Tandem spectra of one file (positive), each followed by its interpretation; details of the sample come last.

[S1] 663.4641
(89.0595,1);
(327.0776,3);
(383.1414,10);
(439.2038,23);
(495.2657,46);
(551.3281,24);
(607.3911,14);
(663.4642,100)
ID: Best ion formula, uncertain: C33H68NaO11+. Another ion of the same compound would help confirm this. Some main peaks are unassigned, so the spectrum may be mixed. Eluted at 11.8 min.

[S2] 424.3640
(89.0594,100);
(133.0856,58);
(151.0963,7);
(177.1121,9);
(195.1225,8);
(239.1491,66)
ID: Likely Laureth-5, CCCCCCCCCCCCOCCOCCOCCOCCOCCO or a close isomer (C22H46O6, [M+NH4]+). Likely class: Organooxygen compounds. Eluted at 11.9 min.
Candidates for C22H46O6 [M+NH4]+, with the chance of each: Laureth-5, CCCCCCCCCCCCOCCOCCOCCOCCOCCO, p=24%; CCCCCCCCCCC(C)OCCOCCOCCOCCOCCO, p=17%; CCCCCCCCCC(CC)OCCOCCOCCOCCOCCO, p=9%; CCCCCCCC(CCCC)OCCOCCOCCOCCOCCO, p=4%; something else, p=46%
Peak formulas, by exact mass: 239.1491: C10H23O6+; 195.1225: C8H19O5+; 151.0963: C6H15O4+

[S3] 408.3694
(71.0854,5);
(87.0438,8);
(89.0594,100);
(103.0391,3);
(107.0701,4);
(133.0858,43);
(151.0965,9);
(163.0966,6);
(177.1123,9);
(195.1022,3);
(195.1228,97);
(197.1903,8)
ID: [M+NH4]+ of C22H46O5; a weak lead is 2-[2-[2-(2-tetradecoxyethoxy)ethoxy]ethoxy]ethanol, CCCCCCCCCCCCCCOCCOCCOCCOCCO or something close to it. Likely class: Organooxygen compounds. Eluted at 11.9 min.
Candidates for C22H46O5 [M+NH4]+, with the chance of each: 2-[2-[2-(2-tetradecoxyethoxy)ethoxy]ethoxy]ethanol, CCCCCCCCCCCCCCOCCOCCOCCOCCO, p=63%; something else, p=37%
Peak formulas, by exact mass: 197.1903: C13H25O+; 195.1228: C8H19O5+; 163.0966: C7H15O4+; 151.0965: C6H15O4+; 107.0701: C4H11O3+; 87.0438: C4H7O2+; 71.0854: C5H11+

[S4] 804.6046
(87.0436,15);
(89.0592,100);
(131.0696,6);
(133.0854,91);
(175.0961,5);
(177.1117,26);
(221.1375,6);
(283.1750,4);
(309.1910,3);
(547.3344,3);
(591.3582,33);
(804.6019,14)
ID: Best ion formula, uncertain: C40H86NO14+. Likely class: Organooxygen compounds. Eluted at 11.9 min.
Candidates for C40H82O14 [M+NH4]+, with the chance of each: CCCCCCCCCCCCCCOCCOCCOCCOCCOCCOCCOCCOCCOCCOCCOCCOCCOCCO, p=42%; something else, p=58%
Peak formulas, by exact mass: 804.6019: C40H86NO14+ precursor; 591.3582: C26H55O14+; 283.1750: C12H27O7+; 221.1375: C10H21O5+; 177.1117: C8H17O4+; 175.0961: C8H15O4+; 133.0854: C6H13O3+; 131.0696: C6H11O3+; 89.0592: C4H9O2+; 87.0436: C4H7O2+

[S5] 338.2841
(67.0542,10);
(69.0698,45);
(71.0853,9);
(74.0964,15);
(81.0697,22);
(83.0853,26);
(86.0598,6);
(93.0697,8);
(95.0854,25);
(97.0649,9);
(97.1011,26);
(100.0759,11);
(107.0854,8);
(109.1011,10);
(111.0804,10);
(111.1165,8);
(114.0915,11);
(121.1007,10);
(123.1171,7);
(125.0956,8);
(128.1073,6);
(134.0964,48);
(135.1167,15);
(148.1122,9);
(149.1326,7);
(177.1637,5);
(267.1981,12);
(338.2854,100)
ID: Tentatively CC(C)(C)CC(C)(C)c1ccc(Nc2ccc(C(C)(C)C)cc2)cc1 (C24H35N, [M+H]+). This scan alone may not settle the call. Eluted at 11.9 min.
Candidates for C24H35N [M+H]+, with the chance of each: CC(C)(C)CC(C)(C)c1ccc(Nc2ccc(C(C)(C)C)cc2)cc1, p=60%; something else, p=40%
Peak formulas, by exact mass: 338.2854: C24H36N+ precursor; 267.1981: C19H25N+•; 177.1637: C13H21+; 149.1326: C11H17+; 148.1122: C10H14N+; 135.1167: C10H15+; 134.0964: C9H12N+; 123.1171: C9H15+; 121.1007: C9H13+; 111.1165: C8H15+; 109.1011: C8H13+; 107.0854: C8H11+; 97.1011: C7H13+; 95.0854: C7H11+; 93.0697: C7H9+; 83.0853: C6H11+; 81.0697: C6H9+; 74.0964: C4H12N+; 71.0853: C5H11+; 69.0698: C5H9+; 67.0542: C5H7+

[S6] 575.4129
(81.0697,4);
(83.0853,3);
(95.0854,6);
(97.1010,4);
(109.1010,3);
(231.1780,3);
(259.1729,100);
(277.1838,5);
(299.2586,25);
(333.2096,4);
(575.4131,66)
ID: Composition C29H60NaO9+; not identified further. Another ion of the same compound would help confirm this. Some main peaks are unassigned, so the spectrum may be mixed. Eluted at 11.9 min.

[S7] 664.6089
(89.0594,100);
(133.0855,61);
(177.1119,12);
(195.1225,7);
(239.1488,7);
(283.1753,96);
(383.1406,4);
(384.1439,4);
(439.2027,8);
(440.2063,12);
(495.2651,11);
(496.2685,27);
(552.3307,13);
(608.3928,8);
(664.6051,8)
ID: Best ion formula, uncertain: C38H82NO7+. Eluted at 11.9 min.
Candidates for C38H78O7 [M+NH4]+, with the chance of each: CCCCCCCCCCCCCOCCOCCOCCOCCOCCOCCOCCCCCCCCCCCCC, p=13%; CCCCCCCCCCCCCCCCCCCCCCCCCCOCCOCCOCCOCCOCCOCCO (in silico), p=6%; something else, p=81%
Peak formulas, by exact mass: 664.6051: C38H82NO7+ precursor; 283.1753: C12H27O7+; 239.1488: C10H23O6+; 195.1225: C8H19O5+

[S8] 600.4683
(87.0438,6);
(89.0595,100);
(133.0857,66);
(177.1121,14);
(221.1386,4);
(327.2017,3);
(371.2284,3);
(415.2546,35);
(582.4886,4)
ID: Likely Polidocanol, CCCCCCCCCCCCOCCOCCOCCOCCOCCOCCOCCOCCOCCO or a close isomer (C30H62O10, [M+NH4]+). Likely class: Organooxygen compounds. Eluted at 11.9 min.
Candidates for C30H62O10 [M+NH4]+, with the chance of each: Polidocanol, CCCCCCCCCCCCOCCOCCOCCOCCOCCOCCOCCOCCOCCO, p=86%; something else, p=14%
Peak formulas, by exact mass: 415.2546: C18H39O10+; 177.1121: C8H17O4+; 133.0857: C6H13O3+; 89.0595: C4H9O2+; 87.0438: C4H7O2+

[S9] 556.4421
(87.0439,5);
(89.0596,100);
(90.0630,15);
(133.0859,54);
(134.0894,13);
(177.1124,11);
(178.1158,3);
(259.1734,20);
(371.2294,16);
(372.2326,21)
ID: Likely Octaethylene glycol monododecyl ether, CCCCCCCCCCCCOCCOCCOCCOCCOCCOCCOCCOCCO or a close isomer (C28H58O9, [M+NH4]+). Likely class: Organooxygen compounds. Eluted at 11.9 min.
Candidates for C28H58O9 [M+NH4]+, with the chance of each: Octaethylene glycol monododecyl ether, CCCCCCCCCCCCOCCOCCOCCOCCOCCOCCOCCOCCO, p=73%; something else, p=27%
Peak formulas, by exact mass: 177.1124: C8H17O4+; 133.0859: C6H13O3+; 89.0596: C4H9O2+; 87.0439: C4H7O2+

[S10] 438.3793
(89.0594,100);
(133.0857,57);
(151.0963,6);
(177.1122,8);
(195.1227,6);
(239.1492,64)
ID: Likely formula C23H48O6 ([M+NH4]+, ion C23H52NO6+). Likely class: Organooxygen compounds. Eluted at 11.9 min.
Candidates for C23H48O6 [M+NH4]+, with the chance of each: 2-[2-[2-[2-(2-tridecoxyethoxy)ethoxy]ethoxy]ethoxy]ethanol, CCCCCCCCCCCCCOCCOCCOCCOCCOCCO, p=20%; CCCCCCCCCCCC(C)OCCOCCOCCOCCOCCO (in silico), p=11%; something else, p=69%
Peak formulas, by exact mass: 239.1492: C10H23O6+; 195.1227: C8H19O5+; 151.0963: C6H15O4+

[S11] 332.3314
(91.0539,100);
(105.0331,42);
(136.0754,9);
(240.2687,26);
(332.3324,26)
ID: [M]+ of C23H42N; a weak lead is Benzyl-dimethyl-tetradecylammonium, CCCCCCCCCCCCCC[N+](C)(C)Cc1ccccc1 or something close to it. Likely class: Benzene and substituted derivatives. Eluted at 11.9 min.
Candidates, with the chance of each: Benzyl-dimethyl-tetradecylammonium, CCCCCCCCCCCCCC[N+](C)(C)Cc1ccccc1 as [M]+, p=60%; Piptamine(antibiotic), CCCCCCCCCCCCCCCN(C)Cc1ccccc1 as [M+H]+, p=8%; N-benzylhexadecan-1-amine, CCCCCCCCCCCCCCCCNCc1ccccc1 as [M+H]+, p=3%; something else, p=29%
Peak formulas, by exact mass: 332.3324: C23H42N+ precursor; 240.2687: C16H34N+ loss of C7H8; 91.0539: C7H7+

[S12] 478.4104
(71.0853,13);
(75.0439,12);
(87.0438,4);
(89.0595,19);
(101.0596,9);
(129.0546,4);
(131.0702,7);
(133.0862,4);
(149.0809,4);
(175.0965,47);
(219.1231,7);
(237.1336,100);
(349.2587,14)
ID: Likely formula C26H52O6 ([M+NH4]+, ion C26H56NO6+). Eluted at 11.9 min.
Peak formulas, by exact mass: 349.2587: C18H37O6+; 237.1336: C10H21O6+; 219.1231: C10H19O5+; 175.0965: C8H15O4+; 149.0809: C6H13O4+; 131.0702: C6H11O3+; 101.0596: C5H9O2+; 75.0439: C3H7O2+; 71.0853: C5H11+

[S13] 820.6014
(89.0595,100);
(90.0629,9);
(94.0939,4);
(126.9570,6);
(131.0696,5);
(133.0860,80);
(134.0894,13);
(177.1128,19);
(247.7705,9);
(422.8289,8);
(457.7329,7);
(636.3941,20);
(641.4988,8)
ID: Best ion formula, uncertain: C40H86NO15+. Eluted at 12.0 min.
Candidates for C40H82O15 [M+NH4]+, with the chance of each: CCCCCCCCCCCCOCCOCCOCCOCCOCCOCCOCCOCCOCCOCCOCCOCCOCCOCCO, p=50%; something else, p=50%
Peak formulas, by exact mass: 641.4988: C37H69O8+; 177.1128: C8H17O4+; 133.0860: C6H13O3+; 131.0696: C6H11O3+; 89.0595: C4H9O2+

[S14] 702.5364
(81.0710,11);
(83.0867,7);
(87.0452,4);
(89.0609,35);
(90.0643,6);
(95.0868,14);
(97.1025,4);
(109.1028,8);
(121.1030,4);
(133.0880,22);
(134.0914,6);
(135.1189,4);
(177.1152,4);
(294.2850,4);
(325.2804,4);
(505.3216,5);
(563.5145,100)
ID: Composition C35H76NO12+; not identified further. This scan alone may not settle the call. Eluted at 12.0 min.

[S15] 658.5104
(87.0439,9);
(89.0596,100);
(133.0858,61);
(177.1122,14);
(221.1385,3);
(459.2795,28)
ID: Likely formula C33H68O11 ([M+NH4]+, ion C33H72NO11+). Likely class: Organooxygen compounds. Eluted at 12.0 min.
Candidates for C33H68O11 [M+NH4]+, with the chance of each: C13-Alcohol-10-ethoxylate, CCCCCCCCCCCCCOCCOCCOCCOCCOCCOCCOCCOCCOCCOCCO, p=23%; CCCCCCCCCCCC(C)OCCOCCOCCOCCOCCOCCOCCOCCOCCOCCO, p=20%; CC(C)CCCCCCCCCCOCCOCCOCCOCCOCCOCCOCCOCCOCCOCCO, p=5%; something else, p=52%
Peak formulas, by exact mass: 459.2795: C20H43O11+; 177.1122: C8H17O4+; 133.0858: C6H13O3+; 89.0596: C4H9O2+; 87.0439: C4H7O2+

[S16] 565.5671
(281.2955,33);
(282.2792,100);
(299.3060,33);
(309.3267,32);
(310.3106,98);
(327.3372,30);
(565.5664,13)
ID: Likely N-[2-(hexadecanoylamino)ethyl]octadecanamide, CCCCCCCCCCCCCCCCCC(=O)NCCNC(=O)CCCCCCCCCCCCCCC or a close isomer (C36H72N2O2, [M+H]+). Likely class: Fatty Acyls. Eluted at 12.0 min.
Candidates for C36H72N2O2 [M+H]+, with the chance of each: N-[2-(hexadecanoylamino)ethyl]octadecanamide, CCCCCCCCCCCCCCCCCC(=O)NCCNC(=O)CCCCCCCCCCCCCCC, p=73%; something else, p=27%
Peak formulas, by exact mass: 565.5664: C36H73N2O2+ precursor; 327.3372: C20H43N2O+; 310.3106: C20H40NO+; 309.3267: C20H41N2+; 299.3060: C18H39N2O+; 282.2792: C18H36NO+; 281.2955: C18H37N2+

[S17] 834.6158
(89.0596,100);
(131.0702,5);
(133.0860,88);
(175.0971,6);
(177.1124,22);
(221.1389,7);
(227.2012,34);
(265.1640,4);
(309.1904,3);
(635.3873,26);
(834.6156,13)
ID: Likely formula C41H84O15 ([M+NH4]+, ion C41H88NO15+). Likely class: Organooxygen compounds. This scan alone may not settle the call. Eluted at 12.0 min.
Candidates for C41H84O15 [M+NH4]+, with the chance of each: CCCCCCCCCCCCCOCCOCCOCCOCCOCCOCCOCCOCCOCCOCCOCCOCCOCCOCCO, p=35%; CC(C)CCCCCCCCCCOCCOCCOCCOCCOCCOCCOCCOCCOCCOCCOCCOCCOCCOCCO, p=3%; something else, p=62%
Peak formulas, by exact mass: 834.6156: C41H88NO15+ precursor; 635.3873: C28H59O15+; 227.2012: C14H27O2+; 221.1389: C10H21O5+; 177.1124: C8H17O4+; 175.0971: C8H15O4+; 133.0860: C6H13O3+; 131.0702: C6H11O3+; 89.0596: C4H9O2+

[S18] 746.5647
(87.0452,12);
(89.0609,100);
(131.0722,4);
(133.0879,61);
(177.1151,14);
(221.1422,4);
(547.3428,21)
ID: Best ion formula, uncertain: C37H80NO13+. Eluted at 12.1 min.

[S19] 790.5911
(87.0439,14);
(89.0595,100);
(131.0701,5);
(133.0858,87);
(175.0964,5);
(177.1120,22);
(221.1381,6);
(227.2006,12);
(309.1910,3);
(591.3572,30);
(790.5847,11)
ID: Likely formula C39H80O14 ([M+NH4]+, ion C39H84NO14+). Likely class: Organooxygen compounds. Eluted at 12.1 min.
Candidates for C39H80O14 [M+NH4]+, with the chance of each: CCCCCCCCCCCCCOCCOCCOCCOCCOCCOCCOCCOCCOCCOCCOCCOCCOCCO, p=30%; CCCCCCCCCCCC(C)OCCOCCOCCOCCOCCOCCOCCOCCOCCOCCOCCOCCOCCO (in silico), p=4%; CC(C)CCCCCCCCCCOCCOCCOCCOCCOCCOCCOCCOCCOCCOCCOCCOCCOCCO, p=4%; something else, p=62%
Peak formulas, by exact mass: 790.5847: C39H84NO14+ precursor; 591.3572: C26H55O14+; 227.2006: C14H27O2+; 221.1381: C10H21O5+; 177.1120: C8H17O4+; 175.0964: C8H15O4+; 133.0858: C6H13O3+; 131.0701: C6H11O3+; 89.0595: C4H9O2+; 87.0439: C4H7O2+

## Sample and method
Source: Streptomyces coelicolor
Mass spectrometer: Orbitrap ID-X
Run details: method: Orbitrap ID-X LC-MS/MS; extract: butanol
Project: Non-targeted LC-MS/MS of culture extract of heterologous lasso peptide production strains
